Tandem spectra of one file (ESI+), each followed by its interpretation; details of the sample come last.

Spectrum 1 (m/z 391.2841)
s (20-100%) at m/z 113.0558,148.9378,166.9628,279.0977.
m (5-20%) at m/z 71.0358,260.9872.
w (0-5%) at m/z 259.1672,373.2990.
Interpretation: Best ion formula, uncertain: C24H39O4+. Much of the strong signal is not assigned to this ion. Eluted at 75.2 min.

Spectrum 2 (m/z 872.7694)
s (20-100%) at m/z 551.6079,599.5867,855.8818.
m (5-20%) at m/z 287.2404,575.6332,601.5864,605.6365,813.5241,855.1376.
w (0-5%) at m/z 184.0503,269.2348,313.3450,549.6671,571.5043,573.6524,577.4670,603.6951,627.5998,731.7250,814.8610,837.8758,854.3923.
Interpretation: Best ion formula, uncertain: C55H102NO6+. Eluted at 70.6 min.

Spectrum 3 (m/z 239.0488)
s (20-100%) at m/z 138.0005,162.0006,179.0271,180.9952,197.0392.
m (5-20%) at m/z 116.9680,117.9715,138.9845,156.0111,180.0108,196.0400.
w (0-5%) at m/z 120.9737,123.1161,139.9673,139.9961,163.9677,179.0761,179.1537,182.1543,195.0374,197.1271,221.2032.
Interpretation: Precursor loses C2H2O to 197.0392, C2H4O2 to 179.0271. Candidate ion formulas, none certain: C10H11N2O3S+, score 0.90. Top candidate: [M+H]+ of C10H10N2O3S. Under C10H11N2O3S+: main product ions: 180.9952 C8H5O3S+, 180.0108 C8H6NO2S+, 179.0271 C8H7N2OS+, 156.0111 C6H6NO2S+, 138.0005 C6H4NOS+. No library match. Eluted at 90.0 min.

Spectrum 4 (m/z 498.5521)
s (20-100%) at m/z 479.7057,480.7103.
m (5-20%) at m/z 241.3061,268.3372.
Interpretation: Likely inorganic or metal-containing ion. Eluted at 65.5 min.

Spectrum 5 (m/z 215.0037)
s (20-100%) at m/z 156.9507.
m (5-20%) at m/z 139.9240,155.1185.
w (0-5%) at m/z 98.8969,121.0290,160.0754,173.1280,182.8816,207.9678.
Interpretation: Likely inorganic or metal-containing ion. Eluted at 78.8 min.

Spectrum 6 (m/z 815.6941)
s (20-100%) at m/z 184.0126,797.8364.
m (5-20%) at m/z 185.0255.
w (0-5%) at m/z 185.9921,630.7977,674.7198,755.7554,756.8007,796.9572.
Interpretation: Tentatively the lipid SM 42:1;O2 (C47H95N2O6P, [M+H]+). Eluted at 66.6 min.

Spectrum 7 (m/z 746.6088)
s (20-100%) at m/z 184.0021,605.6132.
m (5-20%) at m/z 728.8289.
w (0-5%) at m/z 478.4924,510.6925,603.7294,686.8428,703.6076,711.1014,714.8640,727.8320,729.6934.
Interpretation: Candidate ion formulas, none certain: C42H85NO7P+, score 0.21. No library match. Eluted at 66.9 min.

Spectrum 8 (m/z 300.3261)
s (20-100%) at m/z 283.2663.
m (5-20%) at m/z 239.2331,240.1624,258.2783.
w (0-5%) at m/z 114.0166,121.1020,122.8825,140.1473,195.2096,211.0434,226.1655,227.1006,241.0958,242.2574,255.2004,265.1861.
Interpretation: Best ion formula, uncertain: C19H42NO+. Much of the strong signal is not assigned to this ion. Eluted at 63.2 min.

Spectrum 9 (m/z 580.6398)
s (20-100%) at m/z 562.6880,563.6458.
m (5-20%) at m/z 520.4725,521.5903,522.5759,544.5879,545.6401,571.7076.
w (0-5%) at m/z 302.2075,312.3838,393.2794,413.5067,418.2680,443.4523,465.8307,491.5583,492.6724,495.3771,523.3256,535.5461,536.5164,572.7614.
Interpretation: Likely inorganic or metal-containing ion. Eluted at 88.6 min.

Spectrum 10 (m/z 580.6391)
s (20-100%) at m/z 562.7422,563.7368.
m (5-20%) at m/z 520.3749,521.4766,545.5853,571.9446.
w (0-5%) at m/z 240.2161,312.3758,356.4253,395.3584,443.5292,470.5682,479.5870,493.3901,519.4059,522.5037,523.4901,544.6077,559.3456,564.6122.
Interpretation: Best ion formula, uncertain: C39H82NO+. A better scan would help confirm this. Eluted at 84.0 min.

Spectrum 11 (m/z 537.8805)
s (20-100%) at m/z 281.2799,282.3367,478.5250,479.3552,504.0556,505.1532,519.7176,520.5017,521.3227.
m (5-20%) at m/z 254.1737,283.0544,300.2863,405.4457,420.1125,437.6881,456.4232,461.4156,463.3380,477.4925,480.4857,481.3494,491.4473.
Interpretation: Likely inorganic or metal-containing ion. A better scan would help confirm this. Eluted at 80.4 min.

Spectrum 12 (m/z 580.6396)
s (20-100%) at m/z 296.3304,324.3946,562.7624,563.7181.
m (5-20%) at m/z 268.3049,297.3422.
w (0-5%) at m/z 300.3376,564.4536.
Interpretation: Likely inorganic or metal-containing ion. Eluted at 74.9 min.

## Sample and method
Organism: Homo sapiens
MS platform: LTQ Orbitrap Velos
Study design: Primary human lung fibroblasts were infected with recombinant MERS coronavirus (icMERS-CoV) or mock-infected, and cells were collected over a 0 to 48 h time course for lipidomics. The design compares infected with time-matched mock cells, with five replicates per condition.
Material: primary lung fibroblasts
Time: 0 h
Method: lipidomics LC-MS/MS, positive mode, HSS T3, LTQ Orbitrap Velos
Treatment: icMERS-CoV infection
Title: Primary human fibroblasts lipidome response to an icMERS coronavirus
